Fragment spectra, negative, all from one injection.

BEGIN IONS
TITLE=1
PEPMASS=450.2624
67.0724 5
121.9107 5
132.8651 5
213.8828 5
253.2172 100 C16H29O2- (loss of C5H12NO5P)
288.8573 4
301.7732 17
301.8174 11
344.3196 5
360.9583 5
450.2637 13 C21H41NO7P- precursor
END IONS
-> Ion C21H41NO7P-, likely [M-H]- of C21H42NO7P; structure open. Class: Glycerophospholipids. This scan alone may not settle the call. tR 1.1 min. CE 40.

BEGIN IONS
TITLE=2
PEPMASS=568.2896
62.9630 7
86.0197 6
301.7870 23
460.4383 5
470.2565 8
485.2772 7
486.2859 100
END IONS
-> Ion formula C25H47NO11P-; adduct and structure open. This ion alone may not settle the call. tR 1.2 min. CE 40.

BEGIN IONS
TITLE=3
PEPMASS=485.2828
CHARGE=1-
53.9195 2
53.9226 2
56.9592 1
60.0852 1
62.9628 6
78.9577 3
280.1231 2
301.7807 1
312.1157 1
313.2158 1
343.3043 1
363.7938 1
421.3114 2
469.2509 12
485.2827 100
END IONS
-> Tentative composition C29H42O4P-. This scan alone may not settle the call. tR 1.2 min. CE 40.

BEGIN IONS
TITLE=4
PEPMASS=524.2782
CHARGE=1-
78.9581 21 O3P-
276.7040 12
283.2452 30
301.7652 24
301.8058 38
327.2318 100 C22H31O2- (loss of C5H12NO5P)
END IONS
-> Ion C27H43NO7P-, likely [M-H]- of C27H44NO7P; structure open. This scan alone may not settle the call. tR 1.2 min. CE 40.

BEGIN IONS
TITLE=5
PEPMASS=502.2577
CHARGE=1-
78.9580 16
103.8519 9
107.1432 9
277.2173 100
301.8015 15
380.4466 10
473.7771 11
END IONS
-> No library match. Ranked ion formulas (unconfirmed): C24H41NO8P- (score 0.13, explains 33%). tR 1.2 min. CE 40.

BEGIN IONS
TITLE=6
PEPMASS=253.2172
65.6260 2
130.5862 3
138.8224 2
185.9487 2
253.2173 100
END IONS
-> Tentative composition C16H29O2-. This scan alone may not settle the call. tR 1.2 min. CE 40.

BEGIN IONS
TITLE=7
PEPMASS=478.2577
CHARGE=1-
78.9580 13
140.0108 7 C2H7NO4P-
253.2173 100 C16H29O2-
301.7998 15
329.2495 4
368.0452 5
478.2522 7 C22H41NO8P- precursor
END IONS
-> Ion C22H41NO8P-, likely [M-H]- of C22H42NO8P; structure open. This scan alone may not settle the call. tR 1.2 min. CE 40.
Structure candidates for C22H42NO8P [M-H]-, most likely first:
CCCCCCC=CCCCCCCCC(=O)OCCCOP(=O)(O)OCC(N)C(=O)O (0.26)
CCCCCC=CCCCCCCCC(=O)NCCOP(=O)(O)OCC(O)COC(C)=O (0.03)
something else (0.71)

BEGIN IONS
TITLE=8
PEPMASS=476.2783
57.9454 9
74.2823 9
88.8199 9
132.9665 12
202.6358 11
279.2333 100 C18H31O2- (loss of C5H12NO5P)
284.4842 11
END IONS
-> Probably LPE 18:2, C23H44NO7P, as [M-H]-. tR 1.3 min. CE 40.

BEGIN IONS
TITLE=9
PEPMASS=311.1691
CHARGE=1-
103.0151 7
183.0113 47 C8H7O3S- (loss of C9H20)
192.7690 9
215.1927 9
304.8300 7
311.1687 100 C17H27O3S- precursor
END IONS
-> Tentative composition C17H27O3S-. tR 1.3 min. CE 40.
Structure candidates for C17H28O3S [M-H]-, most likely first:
C11-LAS, CCCCCCC(CCCC)c1ccc(S(=O)(=O)O)cc1 (0.30)
4-undecan-3-ylbenzenesulfonic acid, CCCCCCCCC(CC)c1ccc(S(=O)(=O)O)cc1 (0.03)
something else (0.67)

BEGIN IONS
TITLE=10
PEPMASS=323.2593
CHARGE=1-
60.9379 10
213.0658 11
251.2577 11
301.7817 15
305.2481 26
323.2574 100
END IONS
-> Tentative composition C20H35O3-. tR 1.3 min. CE 40.

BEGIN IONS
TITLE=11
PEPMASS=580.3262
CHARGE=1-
59.0129 22 C2H3O2-
69.0628 8
73.9345 9
78.9580 14 O3P-
109.1027 7 C8H13-
197.9501 8
253.2173 100 C16H29O2-
301.7753 12
301.8089 10
506.2897 34 C24H45NO8P- (loss of C3H6O2)
END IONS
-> Ion formula C27H51NO10P-; adduct and structure open. Class: Glycerophospholipids. This scan alone may not settle the call. tR 1.3 min. CE 40.

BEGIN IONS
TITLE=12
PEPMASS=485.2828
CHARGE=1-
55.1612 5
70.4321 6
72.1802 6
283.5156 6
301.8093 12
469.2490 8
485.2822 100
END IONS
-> Tentative composition C29H42O4P-. This scan alone may not settle the call. tR 1.3 min. CE 40.

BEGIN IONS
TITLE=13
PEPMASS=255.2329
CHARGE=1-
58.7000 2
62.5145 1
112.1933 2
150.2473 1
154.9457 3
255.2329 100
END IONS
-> Tentative composition C16H31O2-. This scan alone may not settle the call. tR 1.4 min. CE 40.

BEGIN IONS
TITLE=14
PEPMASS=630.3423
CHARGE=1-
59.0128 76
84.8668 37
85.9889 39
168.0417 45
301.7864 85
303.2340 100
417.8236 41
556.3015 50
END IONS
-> Tentative composition C31H53NO10P-. tR 1.4 min. CE 40.

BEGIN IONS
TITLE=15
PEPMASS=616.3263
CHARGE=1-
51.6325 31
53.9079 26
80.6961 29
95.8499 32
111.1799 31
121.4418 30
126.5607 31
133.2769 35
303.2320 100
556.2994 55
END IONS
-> Tentative composition C30H51NO10P-. This scan alone may not settle the call. Some main peaks are unassigned, so the spectrum may be mixed. tR 1.4 min. CE 40.

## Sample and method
Source: Homo sapiens
Acquired on: Thermo Q Exactive HF hybrid Orbitrap
Treatment: mock infection (DMEM only)
Time: 4 days
Material: A549 cells
Strain: A549
Dataset: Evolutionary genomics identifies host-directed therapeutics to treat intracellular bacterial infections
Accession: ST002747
